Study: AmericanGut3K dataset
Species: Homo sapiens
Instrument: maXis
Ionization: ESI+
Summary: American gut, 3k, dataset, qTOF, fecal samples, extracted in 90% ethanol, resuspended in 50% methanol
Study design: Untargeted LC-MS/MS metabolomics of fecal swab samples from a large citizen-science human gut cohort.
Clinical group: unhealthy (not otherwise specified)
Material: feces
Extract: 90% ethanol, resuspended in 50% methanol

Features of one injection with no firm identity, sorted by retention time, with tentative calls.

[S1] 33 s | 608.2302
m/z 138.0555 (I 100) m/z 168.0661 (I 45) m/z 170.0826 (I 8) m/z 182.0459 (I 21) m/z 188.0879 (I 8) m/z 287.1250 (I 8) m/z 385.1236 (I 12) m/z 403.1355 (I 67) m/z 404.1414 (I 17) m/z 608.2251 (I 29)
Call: Low-mass fragments fit 168.0661 C8H10NO3+, 138.0555 C7H8NO2+. No confident formula. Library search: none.

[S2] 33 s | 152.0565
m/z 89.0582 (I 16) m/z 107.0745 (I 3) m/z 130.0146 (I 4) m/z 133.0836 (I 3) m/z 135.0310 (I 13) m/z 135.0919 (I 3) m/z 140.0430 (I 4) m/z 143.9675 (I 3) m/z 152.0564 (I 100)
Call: The ion is C5H6N5O+. A better scan would help confirm this.

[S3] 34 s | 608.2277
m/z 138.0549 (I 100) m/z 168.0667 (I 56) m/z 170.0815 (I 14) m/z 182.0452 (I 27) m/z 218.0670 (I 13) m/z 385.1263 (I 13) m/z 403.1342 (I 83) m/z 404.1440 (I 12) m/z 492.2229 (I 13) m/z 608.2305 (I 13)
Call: Low-mass fragments fit 170.0815 C8H12NO3+, 138.0549 C7H8NO2+. No confident formula. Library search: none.

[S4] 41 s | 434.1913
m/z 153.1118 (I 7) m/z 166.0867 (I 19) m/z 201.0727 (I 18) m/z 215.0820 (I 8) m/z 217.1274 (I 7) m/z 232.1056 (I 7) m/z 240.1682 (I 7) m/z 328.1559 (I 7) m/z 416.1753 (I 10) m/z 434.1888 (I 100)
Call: Best ion formula, uncertain: C25H28N3O2S+. A better scan would help confirm this.

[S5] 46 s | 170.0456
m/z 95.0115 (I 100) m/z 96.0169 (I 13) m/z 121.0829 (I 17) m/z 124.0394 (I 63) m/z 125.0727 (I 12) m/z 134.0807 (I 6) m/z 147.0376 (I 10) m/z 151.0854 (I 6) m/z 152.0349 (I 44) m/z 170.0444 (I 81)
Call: Best ion formula, uncertain: C7H8NO4+. A better scan would help confirm this.

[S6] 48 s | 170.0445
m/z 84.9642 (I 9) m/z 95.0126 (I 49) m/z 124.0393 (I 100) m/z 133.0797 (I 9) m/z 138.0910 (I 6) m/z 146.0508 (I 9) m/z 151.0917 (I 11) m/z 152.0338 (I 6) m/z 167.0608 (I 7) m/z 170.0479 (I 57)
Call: Mass differences fit CH2O2 to 124.0393, C2H5NO2 to 95.0126. Candidate ion formulas, none certain: C7H8NO4+ (42% of fragment height). The first would be C7H7NO4 as [M+H]+. If C7H8NO4+: fragments: 152.0338 C7H6NO3+, 124.0393 C6H6NO2+, 95.0126 C5H3O2+. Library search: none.

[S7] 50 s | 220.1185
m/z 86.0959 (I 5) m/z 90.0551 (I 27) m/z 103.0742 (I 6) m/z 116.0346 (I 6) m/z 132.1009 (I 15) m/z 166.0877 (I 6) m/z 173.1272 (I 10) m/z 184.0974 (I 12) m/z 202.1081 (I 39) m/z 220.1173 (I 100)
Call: [M+H]+ of C9H17NO5; best candidate, uncertain: pantothenic acid, CC(C)(CO)C(O)C(=O)NCCC(=O)O.
Ranked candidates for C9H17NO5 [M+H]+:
57% pantothenic acid, CC(C)(CO)C(O)C(=O)NCCC(=O)O
3% Hyacinthacine c4, CC1C(O)C(O)C2C(O)C(O)C(CO)N12
40% other
Peaks:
220.1173 precursor
202.1081 C9H16NO4+
184.0974 C9H14NO3+
132.1009 C6H14NO2+
116.0346 C4H6NO3+
90.0551 C3H8NO2+
86.0959 C5H12N+

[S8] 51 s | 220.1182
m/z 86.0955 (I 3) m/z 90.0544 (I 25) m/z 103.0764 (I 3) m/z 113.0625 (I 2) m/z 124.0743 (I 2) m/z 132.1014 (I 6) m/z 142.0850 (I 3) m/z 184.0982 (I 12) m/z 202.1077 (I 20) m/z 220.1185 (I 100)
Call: Likely pantothenic acid, CC(C)(CO)C(O)C(=O)NCCC(=O)O (C9H17NO5, [M+H]+). A better scan would help confirm this.
Ranked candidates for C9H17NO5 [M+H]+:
87% pantothenic acid, CC(C)(CO)C(O)C(=O)NCCC(=O)O
13% other
Peaks:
220.1185 precursor
202.1077 C9H16NO4+
132.1014 C6H14NO2+
90.0544 C3H8NO2+
86.0955 C5H12N+
